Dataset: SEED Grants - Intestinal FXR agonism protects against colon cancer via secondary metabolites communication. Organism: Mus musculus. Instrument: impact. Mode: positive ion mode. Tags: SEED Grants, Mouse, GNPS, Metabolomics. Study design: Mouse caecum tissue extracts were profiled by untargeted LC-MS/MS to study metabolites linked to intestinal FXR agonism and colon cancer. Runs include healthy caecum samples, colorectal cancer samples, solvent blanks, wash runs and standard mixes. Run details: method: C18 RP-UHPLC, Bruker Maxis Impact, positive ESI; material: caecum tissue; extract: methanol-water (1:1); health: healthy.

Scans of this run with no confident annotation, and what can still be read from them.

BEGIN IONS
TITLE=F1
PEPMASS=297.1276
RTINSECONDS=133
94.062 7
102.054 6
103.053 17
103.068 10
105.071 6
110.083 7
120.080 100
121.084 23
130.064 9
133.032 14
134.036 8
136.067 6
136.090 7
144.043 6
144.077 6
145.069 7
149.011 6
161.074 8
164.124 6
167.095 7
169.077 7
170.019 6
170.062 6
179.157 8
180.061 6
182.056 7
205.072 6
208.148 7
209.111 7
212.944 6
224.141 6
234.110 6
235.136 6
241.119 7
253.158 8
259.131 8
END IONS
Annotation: [M+H]+ of C14H20N2O3S; probably H-Phe-Met-OH, CSCCC(NC(=O)C(N)Cc1ccccc1)C(=O)O or a near isomer. A better scan would help confirm this. Estimated probability 0.70.
Structure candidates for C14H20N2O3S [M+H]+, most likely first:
- 0.70 H-Phe-Met-OH, CSCCC(NC(=O)C(N)Cc1ccccc1)C(=O)O
- 0.30 other

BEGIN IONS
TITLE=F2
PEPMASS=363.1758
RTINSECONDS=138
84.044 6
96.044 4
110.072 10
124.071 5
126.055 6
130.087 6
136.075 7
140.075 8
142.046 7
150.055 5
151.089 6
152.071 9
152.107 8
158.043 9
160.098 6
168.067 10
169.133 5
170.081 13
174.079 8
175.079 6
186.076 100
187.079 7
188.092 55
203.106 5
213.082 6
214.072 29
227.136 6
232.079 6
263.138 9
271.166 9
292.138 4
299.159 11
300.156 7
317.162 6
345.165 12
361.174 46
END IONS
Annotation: Precursor loses H2O to 345.165, CH2O2 + H2O to 299.159. Fragments: 188.092 C8H14NO4+, 186.076 C8H12NO4+. Best ion formula, uncertain: C15H27N2O8+. Estimated probability 0.57.

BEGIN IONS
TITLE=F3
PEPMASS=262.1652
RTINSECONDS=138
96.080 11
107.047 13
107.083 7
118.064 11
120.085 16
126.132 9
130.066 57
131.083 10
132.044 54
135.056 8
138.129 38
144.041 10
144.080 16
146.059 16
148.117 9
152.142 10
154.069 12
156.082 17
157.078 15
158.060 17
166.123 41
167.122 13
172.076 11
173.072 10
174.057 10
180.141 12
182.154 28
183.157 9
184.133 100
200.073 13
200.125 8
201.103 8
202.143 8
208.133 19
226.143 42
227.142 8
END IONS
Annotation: Precursor loses 2 H2O to 226.143, 3 H2O to 208.133. Peaks explained: 226.143 C12H20NO3+, 184.133 C10H18NO2+, 166.123 C10H16NO+, 132.044 C8H6NO+. Best ion formula, uncertain: C12H24NO5+. Estimated probability 0.77.

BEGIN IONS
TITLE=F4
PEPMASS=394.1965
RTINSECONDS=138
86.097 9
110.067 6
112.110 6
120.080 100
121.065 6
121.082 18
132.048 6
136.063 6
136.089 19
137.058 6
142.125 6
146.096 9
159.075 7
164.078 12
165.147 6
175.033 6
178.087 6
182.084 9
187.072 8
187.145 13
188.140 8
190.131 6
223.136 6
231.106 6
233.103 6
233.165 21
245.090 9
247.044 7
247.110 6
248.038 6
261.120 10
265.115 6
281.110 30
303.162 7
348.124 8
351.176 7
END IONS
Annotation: Main product ions: 233.165 C14H21N2O+, 120.080 C8H10N+. Best ion formula, uncertain: C19H28N3O6+. Estimated probability 0.54.
Structure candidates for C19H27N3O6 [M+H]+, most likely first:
- 0.21 Leu-Phe-Asp, CC(C)CC(N)C(=O)NC(Cc1ccccc1)C(=O)NC(CC(=O)O)C(=O)O
- 0.04 Phe-Leu-Asp, CC(C)CC(NC(=O)C(N)Cc1ccccc1)C(=O)NC(CC(=O)O)C(=O)O
- 0.04 Phe-Ile-Asp, CCC(C)C(NC(=O)C(N)Cc1ccccc1)C(=O)NC(CC(=O)O)C(=O)O
- 0.71 other

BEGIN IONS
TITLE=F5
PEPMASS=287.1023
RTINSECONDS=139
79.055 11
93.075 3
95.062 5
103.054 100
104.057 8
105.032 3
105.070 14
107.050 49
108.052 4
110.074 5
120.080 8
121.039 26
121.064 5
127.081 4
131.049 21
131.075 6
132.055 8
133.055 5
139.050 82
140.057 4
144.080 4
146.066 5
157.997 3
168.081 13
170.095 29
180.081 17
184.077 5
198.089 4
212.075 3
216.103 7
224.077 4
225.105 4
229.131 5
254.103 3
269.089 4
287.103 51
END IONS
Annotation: Main product ions: 139.050 C6H7N2O2+, 103.054 C8H7+. Ion C15H15N2O4+, likely [M+H]+ of C15H14N2O4; structure open. Estimated probability 0.76.

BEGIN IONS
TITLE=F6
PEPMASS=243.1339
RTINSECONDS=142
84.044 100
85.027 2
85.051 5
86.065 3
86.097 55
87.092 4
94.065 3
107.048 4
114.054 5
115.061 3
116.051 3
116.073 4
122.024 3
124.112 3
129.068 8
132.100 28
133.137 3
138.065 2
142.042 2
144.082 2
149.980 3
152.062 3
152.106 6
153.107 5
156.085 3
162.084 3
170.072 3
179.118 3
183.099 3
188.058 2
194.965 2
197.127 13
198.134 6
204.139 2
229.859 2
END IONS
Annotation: Composition C11H19N2O4+; not identified further. A better scan would help confirm this. Estimated probability 0.98.

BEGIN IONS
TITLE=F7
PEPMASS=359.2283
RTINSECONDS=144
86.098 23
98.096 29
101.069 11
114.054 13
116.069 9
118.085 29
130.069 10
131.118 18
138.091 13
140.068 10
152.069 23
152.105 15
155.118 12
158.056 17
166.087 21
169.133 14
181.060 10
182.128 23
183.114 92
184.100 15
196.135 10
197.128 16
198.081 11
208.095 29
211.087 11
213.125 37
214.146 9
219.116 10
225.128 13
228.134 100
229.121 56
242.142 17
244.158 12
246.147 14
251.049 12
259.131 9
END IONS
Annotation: Ion C16H31N4O5+, likely [M+H]+ of C16H30N4O5; structure open. A better scan would help confirm this. Estimated probability 0.93.
Structure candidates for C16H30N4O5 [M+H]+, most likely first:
- 0.17 Ile-Gln-Val, CCC(C)C(N)C(=O)NC(CCC(N)=O)C(=O)NC(C(=O)O)C(C)C
- 0.08 Leu-Gln-Val, CC(C)CC(N)C(=O)NC(CCC(N)=O)C(=O)NC(C(=O)O)C(C)C
- 0.75 other

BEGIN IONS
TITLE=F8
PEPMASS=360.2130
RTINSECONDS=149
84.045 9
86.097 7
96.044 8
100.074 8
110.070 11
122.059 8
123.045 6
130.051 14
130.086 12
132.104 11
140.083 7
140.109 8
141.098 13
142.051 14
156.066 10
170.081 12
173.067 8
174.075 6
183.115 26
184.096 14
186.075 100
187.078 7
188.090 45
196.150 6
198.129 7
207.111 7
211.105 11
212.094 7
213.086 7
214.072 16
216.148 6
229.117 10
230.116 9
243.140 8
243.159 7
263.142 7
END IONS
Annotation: By mass alone: 170.081 C8H12NO3+, 86.097 C5H12N+, 84.045 C4H6NO+. No formula scored well. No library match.

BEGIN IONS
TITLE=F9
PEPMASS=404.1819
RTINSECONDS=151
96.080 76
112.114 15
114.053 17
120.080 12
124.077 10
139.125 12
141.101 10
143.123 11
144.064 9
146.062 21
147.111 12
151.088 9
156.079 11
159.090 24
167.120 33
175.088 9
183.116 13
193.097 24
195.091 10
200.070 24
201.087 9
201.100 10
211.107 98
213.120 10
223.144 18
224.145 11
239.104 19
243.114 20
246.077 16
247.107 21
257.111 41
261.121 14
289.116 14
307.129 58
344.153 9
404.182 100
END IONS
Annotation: By mass alone: 120.080 C8H10N+, 96.080 C6H10N+. No formula scored well. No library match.

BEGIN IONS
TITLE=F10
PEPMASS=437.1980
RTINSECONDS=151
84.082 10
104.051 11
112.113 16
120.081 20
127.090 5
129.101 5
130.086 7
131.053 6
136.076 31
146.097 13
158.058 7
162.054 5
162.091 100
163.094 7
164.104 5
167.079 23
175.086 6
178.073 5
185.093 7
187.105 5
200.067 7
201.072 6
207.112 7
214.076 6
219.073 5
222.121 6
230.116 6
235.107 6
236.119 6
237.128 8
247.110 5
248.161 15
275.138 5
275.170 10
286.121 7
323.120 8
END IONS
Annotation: By mass alone: 136.076 C8H10NO+, 130.086 C6H12NO2+, 120.081 C8H10N+. Often a marker: 136.076 (tyrosine immonium), 120.081 (phenylalanine immonium); isomers are possible. No formula scored well. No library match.

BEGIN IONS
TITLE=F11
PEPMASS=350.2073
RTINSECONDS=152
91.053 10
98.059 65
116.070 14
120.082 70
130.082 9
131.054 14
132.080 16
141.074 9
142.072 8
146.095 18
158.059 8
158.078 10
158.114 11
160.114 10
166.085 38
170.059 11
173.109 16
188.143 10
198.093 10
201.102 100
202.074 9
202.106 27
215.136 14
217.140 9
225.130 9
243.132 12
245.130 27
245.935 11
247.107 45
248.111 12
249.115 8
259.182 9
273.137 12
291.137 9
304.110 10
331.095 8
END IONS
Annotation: Fragments: 247.107 C13H15N2O3+, 201.102 C12H13N2O+, 166.085 C9H12NO2+, 132.080 C9H10N+, 116.070 C5H10NO2+, 98.059 C5H8NO+. Best ion formula, uncertain: C18H28N3O4+. Estimated probability 0.54.

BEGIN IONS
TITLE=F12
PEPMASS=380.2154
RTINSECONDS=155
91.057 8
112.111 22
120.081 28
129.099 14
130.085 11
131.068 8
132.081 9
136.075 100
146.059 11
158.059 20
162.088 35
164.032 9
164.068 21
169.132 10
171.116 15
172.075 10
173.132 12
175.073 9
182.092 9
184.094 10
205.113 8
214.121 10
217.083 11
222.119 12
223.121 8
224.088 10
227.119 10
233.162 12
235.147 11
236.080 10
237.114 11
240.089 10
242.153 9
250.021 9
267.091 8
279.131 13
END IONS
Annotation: By mass alone: 173.132 C13H17+, 132.081 C9H10N+, 120.081 C8H10N+, 112.111 C7H14N+. Often a marker: 120.081 (phenylalanine immonium); isomers are possible. No formula scored well. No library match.

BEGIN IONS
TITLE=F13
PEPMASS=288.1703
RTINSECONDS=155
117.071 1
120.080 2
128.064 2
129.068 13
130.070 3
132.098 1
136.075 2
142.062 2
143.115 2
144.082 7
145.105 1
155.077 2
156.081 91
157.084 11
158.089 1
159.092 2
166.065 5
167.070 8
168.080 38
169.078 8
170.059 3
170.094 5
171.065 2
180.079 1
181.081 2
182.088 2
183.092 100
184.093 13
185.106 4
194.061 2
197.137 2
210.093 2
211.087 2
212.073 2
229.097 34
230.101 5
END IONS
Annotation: Precursor loses C3H9N to 229.097. Main product ions: 229.097 C13H13N2O2+, 185.106 C12H13N2+, 183.092 C12H11N2+, 168.080 C12H10N+, 156.081 C11H10N+. Best ion formula, uncertain: C16H22N3O2+. Estimated probability 0.62.

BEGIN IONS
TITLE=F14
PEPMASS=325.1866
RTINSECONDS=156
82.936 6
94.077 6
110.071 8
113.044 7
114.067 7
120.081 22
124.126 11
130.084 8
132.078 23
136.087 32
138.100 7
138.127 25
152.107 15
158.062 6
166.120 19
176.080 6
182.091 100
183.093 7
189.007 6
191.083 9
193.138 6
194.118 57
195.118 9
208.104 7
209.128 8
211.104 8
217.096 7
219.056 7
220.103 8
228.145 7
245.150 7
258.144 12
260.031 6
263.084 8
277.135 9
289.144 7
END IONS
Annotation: By mass alone: 152.107 C9H14NO+, 138.127 C9H16N+, 120.081 C8H10N+, 110.071 C5H8N3+. Often a marker: 120.081 (phenylalanine immonium); isomers are possible. No formula scored well. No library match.

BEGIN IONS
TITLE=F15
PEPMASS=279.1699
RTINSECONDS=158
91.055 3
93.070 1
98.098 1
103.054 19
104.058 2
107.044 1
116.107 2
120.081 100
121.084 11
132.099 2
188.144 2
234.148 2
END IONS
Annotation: Peaks explained: 120.081 C8H10N+, 103.054 C8H7+. [M+H]+ of C15H22N2O3; a weak lead is 2-[[(2S)-2-amino-3-phenylpropanoyl]amino]hexanoic acid, CCCCC(NC(=O)C(N)Cc1ccccc1)C(=O)O or something close to it. Class: Carboxylic acids and derivatives. Estimated probability 0.52.
